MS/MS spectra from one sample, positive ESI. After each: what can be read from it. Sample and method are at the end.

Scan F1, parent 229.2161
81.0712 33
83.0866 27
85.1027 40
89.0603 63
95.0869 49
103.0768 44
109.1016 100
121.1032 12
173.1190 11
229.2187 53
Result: Tentatively the lipid FA 14:0 (C14H28O2, [M+H]+). (p = 0.61). Retention 0.2 min.

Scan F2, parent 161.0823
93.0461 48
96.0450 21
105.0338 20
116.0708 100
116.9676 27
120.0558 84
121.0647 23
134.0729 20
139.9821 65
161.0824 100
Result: Losses from the precursor: HCN to 134.0729. Ion formula C8H9N4+; adduct and structure open. This scan alone may not settle the call. Retention 0.1 min.

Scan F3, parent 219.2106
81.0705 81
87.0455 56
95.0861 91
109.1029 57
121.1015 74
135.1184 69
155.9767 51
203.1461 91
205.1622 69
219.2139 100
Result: Ion formula C16H27+; adduct and structure open. This scan alone may not settle the call. Retention 0.1 min.

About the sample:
Sample origin: Homo sapiens
Instrument: Q Exactive
Preparation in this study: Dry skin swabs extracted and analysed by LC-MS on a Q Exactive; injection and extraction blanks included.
Material: skin swab, left hip (dry swab)
Time: 18 days since placement
Clinical group: post rupture
Study: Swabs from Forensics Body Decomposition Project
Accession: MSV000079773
